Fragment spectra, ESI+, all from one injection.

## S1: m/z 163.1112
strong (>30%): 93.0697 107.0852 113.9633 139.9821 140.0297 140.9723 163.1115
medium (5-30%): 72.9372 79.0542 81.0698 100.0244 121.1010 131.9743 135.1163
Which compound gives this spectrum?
Best ion formula, uncertain: C11H15O+. RT = 4.9 min

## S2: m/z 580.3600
strong (>30%): 104.1068 [C5H14NO+] 184.0729 [C5H15NO4P+]
medium (5-30%): 86.0965 [C5H12N+] 124.9995 [C2H6O4P+]
weak (<5%): 76.0080 78.0330 158.9905
Annotation?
C28H55NO9P+; most likely C28H54NO9P as [M+H]+. No structure assigned. Class: Glycerophospholipids. RT = 4.9 min

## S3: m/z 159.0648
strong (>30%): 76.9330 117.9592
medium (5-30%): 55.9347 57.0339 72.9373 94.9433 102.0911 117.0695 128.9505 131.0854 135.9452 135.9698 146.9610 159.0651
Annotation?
Best ion formula, uncertain: C7H11O4+. A better scan would help confirm this. Much of the strong signal is not assigned to this ion. RT = 5.1 min

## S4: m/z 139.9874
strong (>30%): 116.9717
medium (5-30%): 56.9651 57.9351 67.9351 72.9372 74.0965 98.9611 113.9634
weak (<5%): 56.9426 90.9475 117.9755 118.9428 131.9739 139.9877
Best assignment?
Likely inorganic or metal-containing ion. RT = 5.4 min

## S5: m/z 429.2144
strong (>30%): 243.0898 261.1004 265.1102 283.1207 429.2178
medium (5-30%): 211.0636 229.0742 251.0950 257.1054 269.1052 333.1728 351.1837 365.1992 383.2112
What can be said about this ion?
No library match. Ranked ion formulas (unconfirmed): C19H33N4O5S+ 0.12. Neutral losses: CH2O2 + H2O to 365.1992. RT = 5.1 min

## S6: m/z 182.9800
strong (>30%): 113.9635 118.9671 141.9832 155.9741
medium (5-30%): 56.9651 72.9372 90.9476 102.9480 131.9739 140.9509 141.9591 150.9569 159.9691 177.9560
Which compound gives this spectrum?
Likely inorganic or metal-containing ion. RT = 5.2 min

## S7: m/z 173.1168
strong (>30%): 57.0339 [C3H5O+] 71.0857 [C5H11+] 99.0803 [C6H11O+] 109.1010 [C8H13+] 117.0910 [C6H13O2+] 122.0190 149.9404 150.0138 173.1170 [precursor]
medium (5-30%): 67.0544 [C5H7+] 90.9031 131.0853 131.9295 132.0035
What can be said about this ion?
Best ion formula, uncertain: C9H17O3+. RT = 5.0 min.
Chance of each structure for C9H18O4 [M+H-H2O]+: [(2R)-2,3-dihydroxypropyl] hexanoate, CCCCCC(=O)OCC(O)CO: 0.27; 3,3-dihydroxypropyl hexanoate, CCCCCC(=O)OCCC(O)O: 0.17; not listed: 0.56

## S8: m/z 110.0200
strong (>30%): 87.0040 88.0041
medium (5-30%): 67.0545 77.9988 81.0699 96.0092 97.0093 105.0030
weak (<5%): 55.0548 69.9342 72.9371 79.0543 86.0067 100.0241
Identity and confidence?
Reads as magnesium adduct ion (MgC2H4N3O+). RT = 4.9 min

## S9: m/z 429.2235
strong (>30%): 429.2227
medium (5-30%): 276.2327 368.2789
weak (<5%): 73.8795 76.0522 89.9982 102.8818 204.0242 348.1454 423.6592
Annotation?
Best ion formula, uncertain: C23H34NaO6+. A better scan would help confirm this. RT = 4.9 min

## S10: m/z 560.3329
strong (>30%): 104.1068 [C5H14NO+] 184.0729
medium (5-30%): 86.0963 [C5H12N+] 146.9812 [C2H5NaO4P+] 501.2573 [C23H43NaO8P+]
weak (<5%): 79.9249 112.0171 243.0509 405.6902 440.3932 542.3296
Best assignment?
Probably LPC 18:1;O, C26H52NO8P, as [M+Na]+. This ion alone may not settle the call. RT = 5.1 min

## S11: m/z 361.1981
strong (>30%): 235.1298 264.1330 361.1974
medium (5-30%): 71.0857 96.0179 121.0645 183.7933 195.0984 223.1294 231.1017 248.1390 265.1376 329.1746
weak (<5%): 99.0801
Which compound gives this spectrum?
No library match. No formula scored well. Low-mass fragments fit 121.0645 C8H9O+, 71.0857 C5H11+. RT = 5.1 min

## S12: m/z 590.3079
strong (>30%): 104.1067 [C5H14NO+] 184.0731 [C5H15NO4P+]
medium (5-30%): 60.0810 [C3H10N+] 86.0963 [C5H12N+] 124.9999 [C2H6O4P+]
weak (<5%): 258.1890 316.9851 338.0613 419.3591
Annotation?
Best ion formula, uncertain: C28H49NO10P+. RT = 4.9 min

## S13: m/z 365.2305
strong (>30%): 57.0702 [C4H9+] 85.0647 [C5H9O+] 365.2295 [precursor]
medium (5-30%): 81.0702 [C6H9+] 93.0695 [C7H9+] 95.0490 [C6H7O+] 137.0962 [C9H13O+] 163.1117 [C11H15O+] 165.0907 [C10H13O2+] 179.1061 [C11H15O2+] 207.1375 [C13H19O2+] 245.1898 [C17H25O+] 273.1836 [C18H25O2+] 291.1938 [C18H27O3+]
Identity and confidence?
Best ion formula, uncertain: C21H33O5+. A better scan would help confirm this. RT = 5.2 min

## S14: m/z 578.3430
strong (>30%): 86.0963 [C5H12N+] 104.1068 [C5H14NO+] 184.0731 [C5H15NO4P+]
medium (5-30%): 60.0812 [C3H10N+] 124.9994 [C2H6O4P+]
weak (<5%): 94.9446 105.1103 110.0713 135.1178 317.7273 329.7386 335.8789 347.2162 348.9671
Identity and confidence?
Probably PC 20:2;O, C28H52NO9P, as [M+H]+. RT = 4.9 min

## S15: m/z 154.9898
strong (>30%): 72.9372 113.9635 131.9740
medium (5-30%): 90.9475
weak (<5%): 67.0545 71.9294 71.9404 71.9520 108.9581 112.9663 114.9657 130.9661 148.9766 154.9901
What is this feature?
Likely inorganic or metal-containing ion. RT = 5.3 min

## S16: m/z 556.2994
strong (>30%): 104.1067 [C5H14NO+]
medium (5-30%): 86.0962 [C5H12N+] 146.9814 [C2H5NaO4P+] 373.2332 497.2263 [C23H39NaO8P+]
weak (<5%): 71.0733 429.0526
Annotation?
C26H48NNaO8P+; most likely C26H48NO8P as [M+Na]+. No structure assigned. RT = 5.1 min.
Chance of each structure for C26H48NO8P [M+Na]+: CCCCCc1oc(CCCCCCC(=O)OCC(O)COP(=O)([O-])OCC[N+](C)(C)C)c(C)c1C (in silico): 0.12; CCCCCc1oc(CCCCCCC(=O)OC(CO)COP(=O)([O-])OCC[N+](C)(C)C)c(C)c1C (in silico): 0.05; not listed: 0.83

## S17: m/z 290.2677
strong (>30%): 242.2473 [C15H32NO+] 290.2680 [precursor]
medium (5-30%): 81.0700 [C6H9+] 93.0697 [C7H9+] 95.0854 [C7H11+] 107.0853 [C8H11+] 121.1008 [C9H13+] 122.0808 [C4H12NO3+] 135.1164 [C10H15+] 147.1164 [C11H15+] 149.1323 [C11H17+] 163.1481 217.1944 259.2047
Identity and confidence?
Best ion formula, uncertain: C16H36NO3+. A better scan would help confirm this. RT = 5.1 min

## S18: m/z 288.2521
strong (>30%): 116.0703 [C5H10NO2+] 288.2525 [precursor]
medium (5-30%): 90.9764 102.0548 [C4H8NO2+]
weak (<5%): 57.0702 [C4H9+] 73.0283 79.0544 82.0957 124.1108
What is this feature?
Likely 2-(dodecylamino)-3-hydroxybutanoic acid, CCCCCCCCCCCCNC(C(=O)O)C(C)O or a close isomer (C16H33NO3, [M+H]+). RT = 5.2 min.
Chance of each structure for C16H33NO3 [M+H]+: 2-(dodecylamino)-3-hydroxybutanoic acid, CCCCCCCCCCCCNC(C(=O)O)C(C)O: 0.35; 3-[2-hydroxydodecyl(methyl)amino]propanoic acid, CCCCCCCCCCC(O)CN(C)CCC(=O)O: 0.06; not listed: 0.59

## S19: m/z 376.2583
strong (>30%): 376.2588 [precursor]
medium (5-30%): 57.0703 [C4H9+ (*C(C)(C)C)] 209.1281 [C11H17N2O2+] 292.2009 [C16H26N3O2+ (*Nc1cc(NC(=O)C(C)(C)C)cc(NC(=O)C(C)(C)C)c1)] 293.1845 [C16H25N2O3+] 302.1852 [C17H24N3O2+]
weak (<5%): 126.0547 [C6H8NO2+] 210.1122 [C11H16NO3+] 218.1284 [C12H16N3O+] 219.1128 [C12H15N2O2+] 275.1743 [C16H23N2O2+ (*c1cc(NC(=O)C(C)(C)C)cc(NC(=O)C(C)(C)C)c1)] 294.1896 303.1889 358.2481 [C21H32N3O2+]
Annotation?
[M+H]+ of C21H33N3O3, probably CC(C)(C)C(=O)Nc1cc(NC(=O)C(C)(C)C)cc(NC(=O)C(C)(C)C)c1. RT = 5.3 min.
Chance of each structure for C21H33N3O3 [M+H]+: CC(C)(C)C(=O)Nc1cc(NC(=O)C(C)(C)C)cc(NC(=O)C(C)(C)C)c1: 0.76; not listed: 0.24

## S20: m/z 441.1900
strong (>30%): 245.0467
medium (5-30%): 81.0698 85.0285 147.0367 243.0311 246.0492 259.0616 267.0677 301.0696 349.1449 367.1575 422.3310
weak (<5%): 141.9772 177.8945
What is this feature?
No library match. No formula scored well. Low-mass fragments fit 85.0285 C4H5O2+, 81.0698 C6H9+. RT = 5.2 min

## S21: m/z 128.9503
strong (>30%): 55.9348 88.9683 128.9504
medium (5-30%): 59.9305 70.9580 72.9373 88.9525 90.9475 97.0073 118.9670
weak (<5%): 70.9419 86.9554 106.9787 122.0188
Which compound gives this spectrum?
Likely inorganic or metal-containing ion. RT = 5.2 min

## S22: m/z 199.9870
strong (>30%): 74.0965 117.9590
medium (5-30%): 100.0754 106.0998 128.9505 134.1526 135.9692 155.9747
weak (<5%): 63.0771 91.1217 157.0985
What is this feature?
Likely inorganic or metal-containing ion. RT = 5.1 min

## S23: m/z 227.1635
strong (>30%): 71.0493 [C4H7O+] 81.0699 [C6H9+]
medium (5-30%): 67.0544 [C5H7+] 93.0696 [C7H9+] 95.0853 [C7H11+] 97.1011 [C7H13+] 125.0960 [C8H13O+] 131.0854 [C10H11+] 133.1008 [C10H13+] 135.1163 [C10H15+] 149.1323 [C11H17+] 159.1163 [C12H15+]
weak (<5%): 83.0856 [C6H11+] 189.1114
What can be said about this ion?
C13H23O3+; most likely C13H22O3 as [M+H]+. No structure assigned. RT = 5.0 min

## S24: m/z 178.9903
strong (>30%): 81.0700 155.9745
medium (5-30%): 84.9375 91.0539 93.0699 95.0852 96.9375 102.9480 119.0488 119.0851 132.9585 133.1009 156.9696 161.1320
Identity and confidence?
Reads as iron adduct ion (FeC6H7N2O+). A better scan would help confirm this. RT = 5.2 min

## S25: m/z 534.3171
strong (>30%): 104.1068 [C5H14NO+] 184.0730 [C5H15NO4P+]
medium (5-30%): 60.0811 [C3H10N+] 86.0963 [C5H12N+] 124.9994 [C2H6O4P+] 534.3191 [precursor]
weak (<5%): 105.1102 155.0101 173.0806 185.0761 253.0464 516.3066
Identity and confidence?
Probably PC 18:2, C26H48NO8P, as [M+H]+. RT = 5.1 min

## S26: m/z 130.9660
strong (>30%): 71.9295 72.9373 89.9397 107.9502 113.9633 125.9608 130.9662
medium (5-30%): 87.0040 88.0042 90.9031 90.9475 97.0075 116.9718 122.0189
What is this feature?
Reads as iron adduct ion (FeC2H5NO2+). RT = 5.1 min

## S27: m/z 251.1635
strong (>30%): 81.0698 [C6H9+] 93.0696 [C7H9+] 98.9839 251.1630 [precursor]
medium (5-30%): 67.0545 [C5H7+] 79.0543 [C6H7+] 91.0539 [C7H7+] 95.0853 [C7H11+] 117.0695 [C9H9+] 131.0848 [C10H11+] 133.1008 [C10H13+] 149.1320 [C11H17+] 159.1165 [C12H15+] 177.1269 [C12H17O+]
What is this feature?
Composition C15H23O3+; not identified further. RT = 5.2 min

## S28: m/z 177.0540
strong (>30%): 149.0231 [C8H5O3+]
medium (5-30%): 93.0698 [C7H9+] 119.0490 [C8H7O+] 131.0853 133.1004 159.1163
weak (<5%): 79.0544 81.0697 91.0543 102.1345 107.0493 [C7H7O+] 117.0692 150.0267 153.9370
What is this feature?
Tentatively Monoethyl phthalate, CCOC(=O)c1ccccc1C(=O)O (C10H10O4, [M+H-H2O]+). RT = 5.0 min.
Chance of each structure for C10H10O4 [M+H-H2O]+: Monoethyl phthalate, CCOC(=O)c1ccccc1C(=O)O: 0.61; not listed: 0.39

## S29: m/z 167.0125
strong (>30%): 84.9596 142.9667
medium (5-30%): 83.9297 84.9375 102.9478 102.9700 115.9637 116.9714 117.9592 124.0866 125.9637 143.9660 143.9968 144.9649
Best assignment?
Likely inorganic or metal-containing ion. RT = 5.4 min

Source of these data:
Organism: Mus musculus
Acquired on: Q Exactive
Preparation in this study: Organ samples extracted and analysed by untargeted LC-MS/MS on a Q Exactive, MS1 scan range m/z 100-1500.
Sex: female
Dataset: ABX 3D Mouse Plates 22-28
